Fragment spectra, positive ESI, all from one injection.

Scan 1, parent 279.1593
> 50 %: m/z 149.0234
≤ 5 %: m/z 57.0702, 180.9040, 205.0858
[M+H]+ of C16H22O4; a weak lead is Dibutyl phthalate, CCCCOC(=O)c1ccccc1C(=O)OCCCC or something close to it. Likely class: Benzene and substituted derivatives. Estimated probability 0.57. tR 1111 s. Energy setting: 22.5.
Fragment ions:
- 149.0234 = C8H5O3+
Ranked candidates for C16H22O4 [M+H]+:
- Dibutyl phthalate, CCCCOC(=O)c1ccccc1C(=O)OCCCC 0.38
- Butyl isobutyl phthalate, CCCCOC(=O)c1ccccc1C(=O)OCC(C)C 0.08
- Octyl hydrogen phthalate, CCCCCCCCOC(=O)c1ccccc1C(=O)O 0.05
- Diisobutyl phthalate, CC(C)COC(=O)c1ccccc1C(=O)OCC(C)C 0.03
- not listed 0.46

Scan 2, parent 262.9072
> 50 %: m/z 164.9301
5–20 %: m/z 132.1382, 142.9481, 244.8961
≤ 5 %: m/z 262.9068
Reads as inorganic or metal-containing ion. Estimated probability 0.80. tR 1110 s. Energy setting: 22.5.

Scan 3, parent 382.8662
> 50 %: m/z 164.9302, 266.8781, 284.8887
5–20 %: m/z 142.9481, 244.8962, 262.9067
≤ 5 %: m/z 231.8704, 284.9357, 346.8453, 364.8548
Reads as inorganic or metal-containing ion. Estimated probability 0.80. tR 1110 s. Energy setting: 22.5.

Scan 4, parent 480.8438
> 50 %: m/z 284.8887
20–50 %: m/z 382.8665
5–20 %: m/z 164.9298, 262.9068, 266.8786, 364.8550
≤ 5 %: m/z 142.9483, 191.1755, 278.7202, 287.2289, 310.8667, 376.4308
Reads as inorganic or metal-containing ion. Estimated probability 0.80. tR 1111 s. Energy setting: 22.5.

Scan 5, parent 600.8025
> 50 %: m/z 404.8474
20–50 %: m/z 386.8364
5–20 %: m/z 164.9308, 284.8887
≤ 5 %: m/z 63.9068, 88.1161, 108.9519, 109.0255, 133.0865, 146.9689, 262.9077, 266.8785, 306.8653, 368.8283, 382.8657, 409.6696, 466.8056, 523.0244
Reads as inorganic or metal-containing ion. Estimated probability 0.80. tR 1109 s. Energy setting: 22.5.

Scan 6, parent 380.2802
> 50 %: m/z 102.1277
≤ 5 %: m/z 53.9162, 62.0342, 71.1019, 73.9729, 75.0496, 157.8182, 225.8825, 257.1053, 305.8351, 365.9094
Best ion formula, uncertain: C22H38NO4+. Estimated probability 0.53. tR 1102 s. Energy setting: 22.5.
Fragment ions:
- 102.1277 = C6H16N+

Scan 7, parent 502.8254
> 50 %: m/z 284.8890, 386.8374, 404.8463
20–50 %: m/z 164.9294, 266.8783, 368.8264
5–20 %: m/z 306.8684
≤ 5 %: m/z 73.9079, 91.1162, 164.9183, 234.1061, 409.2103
Reads as inorganic or metal-containing ion. Estimated probability 0.80. tR 1109 s. Energy setting: 22.5.

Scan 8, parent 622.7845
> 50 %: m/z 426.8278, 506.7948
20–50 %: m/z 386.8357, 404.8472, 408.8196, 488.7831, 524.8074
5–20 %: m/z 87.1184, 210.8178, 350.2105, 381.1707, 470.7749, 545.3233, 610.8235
Reads as inorganic or metal-containing ion. Estimated probability 0.80. tR 1107 s. Energy setting: 22.5.

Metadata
Organism or sample type: Homo sapiens
MS platform: Thermo Q Exactive Orbitrap
This injection: method: Reversed phase; Acquity CSH C18 (100 x 2.1mm, 1.7um); treatment: desaturase inhibitor; material: HepG2 cells; time: 24 h; strain: HepG2
Dataset: Monophasic lipidomics extraction in cancer cell line
Repository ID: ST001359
